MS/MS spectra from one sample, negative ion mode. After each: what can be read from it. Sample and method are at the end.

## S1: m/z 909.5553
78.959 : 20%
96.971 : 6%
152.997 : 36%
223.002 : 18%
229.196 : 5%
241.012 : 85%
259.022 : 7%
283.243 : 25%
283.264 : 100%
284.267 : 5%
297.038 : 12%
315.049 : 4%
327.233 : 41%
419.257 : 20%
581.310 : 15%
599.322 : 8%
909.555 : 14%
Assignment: A weak lead: PI 40:6, C49H83O13P, [M-H]-. Retention time: 1125 s. CE 30.
Annotated peaks: 78.959: O3P-; 96.971: H2O4P-; 152.997: C3H6O5P-; 223.002: C6H8O7P-; 229.196: C17H25-; 241.012: C6H10O8P-; 259.022: C6H12O9P-; 283.243: C21H31-; 283.264: C18H35O2-; 297.038: C9H14O9P-; 315.049: C9H16O10P-; 327.233: C22H31O2-; 419.257: C21H40O6P-; 581.310: C27H50O11P-; 909.555: C49H82O13P- (precursor)

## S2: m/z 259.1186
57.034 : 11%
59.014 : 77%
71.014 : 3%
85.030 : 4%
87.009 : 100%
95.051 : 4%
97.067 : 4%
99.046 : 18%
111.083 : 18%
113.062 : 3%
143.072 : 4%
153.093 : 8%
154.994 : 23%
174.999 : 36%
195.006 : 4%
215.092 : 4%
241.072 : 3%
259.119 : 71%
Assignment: Best ion formula, uncertain: C12H19O6-. Retention time: 1087 s. CE 30.
Annotated peaks: 57.034: C3H5O-; 59.014: C2H3O2-; 87.009: C3H3O3- (C9H16O3 lost); 97.067: C6H9O- (C6H10O5 lost); 99.046: C5H7O2- (C7H12O4 lost); 111.083: C7H11O- (C5H8O5 lost); 153.093: C9H13O2- (C3H6O4 lost); 259.119: C12H19O6- (precursor)

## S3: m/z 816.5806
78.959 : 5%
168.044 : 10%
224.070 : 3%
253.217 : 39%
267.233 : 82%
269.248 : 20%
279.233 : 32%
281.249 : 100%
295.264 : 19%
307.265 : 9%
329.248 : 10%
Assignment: Best ion formula, uncertain: C44H83NO10P-. Retention time: 1142 s. CE 30.
Annotated peaks: 78.959: O3P-; 168.044: C4H11NO4P-; 253.217: C16H29O2-; 267.233: C17H31O2-; 269.248: C17H33O2-; 279.233: C18H31O2-; 281.249: C18H33O2-; 295.264: C19H35O2-; 307.265: C20H35O2-; 329.248: C22H33O2-

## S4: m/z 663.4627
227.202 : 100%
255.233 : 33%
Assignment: C35H68O9P-; most likely C35H69O9P as [M-H]-. No structure assigned. Retention time: 1081 s. CE 30.
Ranked candidates for C35H69O9P [M-H]-: CCCCCCCCCCCCCC(=O)OCC(COP(=O)(O)OCC(O)CC)OC(=O)CCCCCCCCCCCCC 29%; CCCCCCCCCCCCCC(=O)OCC(COP(C)(=O)OCC(O)CO)OC(=O)CCCCCCCCCCCCC 14%; none of these 57%
Annotated peaks: 227.202: C14H27O2-; 255.233: C16H31O2-

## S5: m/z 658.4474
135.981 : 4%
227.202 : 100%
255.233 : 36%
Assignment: Likely the lipid PE 30:2 (C35H66NO8P, [M-H]-). Retention time: 1072 s. CE 30.
Annotated peaks: 135.981: C2H3NO4P-; 227.202: C14H27O2-; 255.233: C16H31O2-

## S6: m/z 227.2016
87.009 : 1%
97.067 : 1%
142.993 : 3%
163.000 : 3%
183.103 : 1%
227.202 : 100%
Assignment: Ion formula C14H27O2-; adduct and structure open. Retention time: 1120 s. CE 30.

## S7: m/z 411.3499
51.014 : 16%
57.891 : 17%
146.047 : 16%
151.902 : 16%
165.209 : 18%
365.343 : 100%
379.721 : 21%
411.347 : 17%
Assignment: Ion formula C25H47O4-; adduct and structure open. A better scan would help confirm this. Retention time: 1072 s. CE 30.

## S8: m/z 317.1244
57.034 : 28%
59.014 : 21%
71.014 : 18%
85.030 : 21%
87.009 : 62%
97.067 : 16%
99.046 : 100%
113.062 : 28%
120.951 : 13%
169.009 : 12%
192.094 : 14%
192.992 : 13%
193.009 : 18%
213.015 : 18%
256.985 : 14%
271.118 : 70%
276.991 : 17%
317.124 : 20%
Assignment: Best ion formula, uncertain: C14H21O8-. This spectrum alone may not be enough to confirm it. Retention time: 1094 s. CE 30.
Annotated peaks: 57.034: C3H5O-; 59.014: C2H3O2-; 71.014: C3H3O2-; 85.030: C4H5O2-; 87.009: C3H3O3-; 97.067: C6H9O-; 99.046: C5H7O2-; 271.118: C13H19O6- (CH2O2 lost); 317.124: C14H21O8- (precursor)

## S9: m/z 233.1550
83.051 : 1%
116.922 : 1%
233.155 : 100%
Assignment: Ion formula C15H21O2-; adduct and structure open. A better scan would help confirm this. Retention time: 1181 s. CE 30.
Annotated peaks: 83.051: C5H7O- (C10H14O lost); 233.155: C15H21O2- (precursor)

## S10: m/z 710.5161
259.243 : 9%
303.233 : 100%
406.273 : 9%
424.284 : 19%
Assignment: Ranked ion formulas (unconfirmed): C40H73NO7P- 0.47. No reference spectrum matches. Retention time: 1139 s. CE 30.

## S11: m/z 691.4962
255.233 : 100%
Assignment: Ranked ion formulas (unconfirmed): C36H73N2O6P2- 0.23. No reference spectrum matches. Retention time: 1184 s. CE 30.

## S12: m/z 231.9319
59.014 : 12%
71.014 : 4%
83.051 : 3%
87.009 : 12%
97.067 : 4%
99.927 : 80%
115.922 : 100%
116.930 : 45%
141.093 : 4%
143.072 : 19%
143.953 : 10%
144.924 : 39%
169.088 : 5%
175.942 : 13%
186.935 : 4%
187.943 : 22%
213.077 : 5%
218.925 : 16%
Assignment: Reads as inorganic or metal-containing ion. Retention time: 1060 s. CE 30.

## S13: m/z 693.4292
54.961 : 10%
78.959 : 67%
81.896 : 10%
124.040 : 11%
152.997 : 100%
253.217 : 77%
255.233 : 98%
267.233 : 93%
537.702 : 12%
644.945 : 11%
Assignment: Ranked ion formulas (unconfirmed): C42H62O6P- 0.70. The first would be C42H63O6P as [M-H]-. Assuming C42H62O6P-: fragment formulas: 267.233 C17H31O2-, 255.233 C16H31O2-, 253.217 C16H29O2-, 152.997 C3H6O5P-, 78.959 O3P-. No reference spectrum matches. Retention time: 1045 s. CE 30.

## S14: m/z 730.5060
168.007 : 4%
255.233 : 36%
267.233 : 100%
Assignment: Ranked ion formulas (unconfirmed): C39H73NO9P- 0.51. The first would be C39H74NO9P as [M-H]-. Assuming C39H73NO9P-: assigned ions: 267.233 C17H31O2-, 255.233 C16H31O2-. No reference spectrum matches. Retention time: 1131 s. CE 30.

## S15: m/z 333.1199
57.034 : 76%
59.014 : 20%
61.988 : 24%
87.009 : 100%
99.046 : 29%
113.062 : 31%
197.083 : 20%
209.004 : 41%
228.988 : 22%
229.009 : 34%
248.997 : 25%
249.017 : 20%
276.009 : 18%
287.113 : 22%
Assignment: Best ion formula, uncertain: C14H21O9-. Retention time: 1028 s. CE 30.
Annotated peaks: 57.034: C3H5O-; 59.014: C2H3O2-; 87.009: C3H3O3-; 99.046: C5H7O2-; 113.062: C6H9O2-; 197.083: C10H13O4- (C4H8O5 lost); 287.113: C13H19O7- (CH2O2 lost)

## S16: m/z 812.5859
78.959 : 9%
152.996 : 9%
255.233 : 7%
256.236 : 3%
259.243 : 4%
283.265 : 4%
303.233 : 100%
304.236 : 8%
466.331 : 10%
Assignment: A weak lead: PC O-36:4, C44H82NO7P, [M+HCOO]-. Retention time: 1155 s. CE 30.
Annotated peaks: 78.959: O3P-; 152.996: C3H6O5P-; 255.233: C16H31O2-; 283.265: C18H35O2-; 303.233: C20H31O2-; 466.331: C23H49NO6P-

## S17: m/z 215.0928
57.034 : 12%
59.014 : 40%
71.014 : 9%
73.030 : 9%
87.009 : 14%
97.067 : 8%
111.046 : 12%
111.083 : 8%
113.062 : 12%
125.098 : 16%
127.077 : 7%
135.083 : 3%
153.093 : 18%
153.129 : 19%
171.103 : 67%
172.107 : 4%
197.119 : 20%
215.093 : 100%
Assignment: Best ion formula, uncertain: C10H15O5-. The spectrum may be mixed. Retention time: 1036 s. CE 30.
Annotated peaks: 57.034: C3H5O- (C7H10O4 lost); 59.014: C2H3O2- (C8H12O3 lost); 71.014: C3H3O2- (C7H12O3 lost); 73.030: C3H5O2- (C7H10O3 lost); 87.009: C3H3O3- (C7H12O2 lost); 97.067: C6H9O- (C4H6O4 lost); 111.046: C6H7O2- (C4H8O3 lost); 111.083: C7H11O- (C3H4O4 lost); 125.098: C8H13O- (C2H2O4 lost); 127.077: C7H11O2- (C3H4O3 lost); 135.083: C9H11O- (CH4O4 lost); 153.093: C9H13O2- (CH2O3 lost); 171.103: C9H15O3- (CO2 lost); 215.093: C10H15O5- (precursor)

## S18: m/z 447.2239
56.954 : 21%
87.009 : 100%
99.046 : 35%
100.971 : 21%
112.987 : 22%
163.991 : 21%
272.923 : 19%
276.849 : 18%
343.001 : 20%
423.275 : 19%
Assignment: Best ion formula, uncertain: C21H35O10-. Some main peaks are unassigned, so the spectrum may be mixed. The spectrum may be mixed. Retention time: 1028 s. CE 30.

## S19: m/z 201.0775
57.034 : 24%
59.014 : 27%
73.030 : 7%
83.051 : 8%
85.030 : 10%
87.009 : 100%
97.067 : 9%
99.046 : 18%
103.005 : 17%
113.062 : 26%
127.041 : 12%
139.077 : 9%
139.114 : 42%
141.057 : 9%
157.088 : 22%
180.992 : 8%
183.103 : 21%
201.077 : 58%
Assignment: Best ion formula, uncertain: C9H13O5-. Retention time: 1085 s. CE 30.
Annotated peaks: 57.034: C3H5O- (C6H8O4 lost); 59.014: C2H3O2- (C7H10O3 lost); 73.030: C3H5O2- (C6H8O3 lost); 83.051: C5H7O- (C4H6O4 lost); 85.030: C4H5O2- (C5H8O3 lost); 87.009: C3H3O3- (C6H10O2 lost); 97.067: C6H9O- (C3H4O4 lost); 99.046: C5H7O2- (C4H6O3 lost); 127.041: C6H7O3- (C3H6O2 lost); 139.077: C8H11O2- (CH2O3 lost); 141.057: C7H9O3- (C2H4O2 lost); 157.088: C8H13O3- (CO2 lost); 201.077: C9H13O5- (precursor)

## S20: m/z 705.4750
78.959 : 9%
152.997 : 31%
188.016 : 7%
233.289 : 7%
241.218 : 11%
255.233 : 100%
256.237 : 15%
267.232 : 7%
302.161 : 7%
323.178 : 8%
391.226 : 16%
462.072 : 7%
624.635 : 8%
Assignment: Ranked ion formulas (unconfirmed): C36H71N2O7P2- 0.23. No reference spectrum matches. Retention time: 1168 s. CE 30.

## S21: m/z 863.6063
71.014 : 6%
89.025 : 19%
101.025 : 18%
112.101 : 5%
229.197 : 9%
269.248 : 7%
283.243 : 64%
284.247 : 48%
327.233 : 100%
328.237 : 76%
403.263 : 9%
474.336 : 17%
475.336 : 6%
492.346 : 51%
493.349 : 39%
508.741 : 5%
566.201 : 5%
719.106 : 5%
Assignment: By mass alone: 89.025 C3H5O3-, 71.014 C3H3O2-. Often a marker: 89.025 (lactate); isomers are possible. No confident formula. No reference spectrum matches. Retention time: 1120 s. CE 30.

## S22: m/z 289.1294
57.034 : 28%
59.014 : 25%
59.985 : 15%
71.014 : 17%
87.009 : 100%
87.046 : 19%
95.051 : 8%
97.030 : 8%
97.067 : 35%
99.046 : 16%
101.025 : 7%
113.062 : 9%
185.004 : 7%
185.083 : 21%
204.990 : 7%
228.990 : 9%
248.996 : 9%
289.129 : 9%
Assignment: Best ion formula, uncertain: C13H21O7-. Retention time: 1081 s. CE 30.
Annotated peaks: 57.034: C3H5O-; 59.014: C2H3O2-; 71.014: C3H3O2-; 87.009: C3H3O3-; 87.046: C4H7O2-; 95.051: C6H7O- (C7H14O6 lost); 97.030: C5H5O2- (C8H16O5 lost); 97.067: C6H9O- (C7H12O6 lost); 99.046: C5H7O2- (C8H14O5 lost); 101.025: C4H5O3- (C9H16O4 lost); 113.062: C6H9O2- (C7H12O5 lost); 185.083: C9H13O4- (C4H8O3 lost); 289.129: C13H21O7- (precursor)

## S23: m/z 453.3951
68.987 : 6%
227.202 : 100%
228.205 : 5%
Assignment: [M-H]- of C28H54O4; a weak lead is 9-tetradecanoyloxytetradecanoic acid, CCCCCCCCCCCCCC(=O)OC(CCCCC)CCCCCCCC(=O)O or something close to it. Retention time: 1116 s. CE 30.
Ranked candidates for C28H54O4 [M-H]-: 3-tetradecanoyloxytetradecanoic acid, CCCCCCCCCCCCCC(=O)OC(CCCCCCCCCCC)CC(=O)O 27%; 4-tetradecanoyloxytetradecanoic acid, CCCCCCCCCCCCCC(=O)OC(CCCCCCCCCC)CCC(=O)O 9%; 8-tetradecanoyloxytetradecanoic acid, CCCCCCCCCCCCCC(=O)OC(CCCCCC)CCCCCCC(=O)O 9%; 7-tetradecanoyloxytetradecanoic acid, CCCCCCCCCCCCCC(=O)OC(CCCCCCC)CCCCCC(=O)O 9%; 9-tetradecanoyloxytetradecanoic acid, CCCCCCCCCCCCCC(=O)OC(CCCCC)CCCCCCCC(=O)O 8%; none of these 38%
Annotated peaks: 227.202: C14H27O2-

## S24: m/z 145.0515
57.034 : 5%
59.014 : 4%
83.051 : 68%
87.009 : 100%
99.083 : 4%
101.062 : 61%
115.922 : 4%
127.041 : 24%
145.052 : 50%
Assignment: Best ion formula, uncertain: C6H9O4-. Retention time: 1161 s. CE 30.
Annotated peaks: 57.034: C3H5O- (C3H4O3 lost); 59.014: C2H3O2- (C4H6O2 lost); 83.051: C5H7O- (CH2O3 lost); 87.009: C3H3O3- (C3H6O lost); 101.062: C5H9O2- (CO2 lost); 127.041: C6H7O3- (H2O lost); 145.052: C6H9O4- (precursor)

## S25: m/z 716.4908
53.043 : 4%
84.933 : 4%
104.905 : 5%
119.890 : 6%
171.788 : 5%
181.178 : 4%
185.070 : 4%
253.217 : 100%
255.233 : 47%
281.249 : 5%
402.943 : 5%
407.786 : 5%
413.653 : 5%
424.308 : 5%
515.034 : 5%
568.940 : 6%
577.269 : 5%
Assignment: Ranked ion formulas (unconfirmed): C45H66NO6- 0.58. The first would be C45H67NO6 as [M-H]-. Assuming C45H66NO6-: fragments: 424.308 C24H42NO5-, 281.249 C18H33O2-, 255.233 C16H31O2-, 253.217 C16H29O2-. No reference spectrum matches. Retention time: 1070 s. CE 30.

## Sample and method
Organism: Homo sapiens
Mass spectrometer: Thermo Q Exactive Orbitrap
Study design: Untargeted lipidomics of MiaPaCa-2 pancreatic cancer cells compared between control and cystine limitation stress adapted (CLSA) cells. The study asks how chronic cystine limitation reprograms lipid metabolism.
Preparation in this study: Cells scraped, lipids extracted with methanol/MTBE/water, upper phase dried; reversed-phase C18 LC on Thermo Q Exactive Orbitrap with positive/negative polarity switching.
Extract: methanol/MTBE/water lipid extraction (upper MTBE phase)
Material: pancreatic cancer cells
Strain: MiaPaCa-2
This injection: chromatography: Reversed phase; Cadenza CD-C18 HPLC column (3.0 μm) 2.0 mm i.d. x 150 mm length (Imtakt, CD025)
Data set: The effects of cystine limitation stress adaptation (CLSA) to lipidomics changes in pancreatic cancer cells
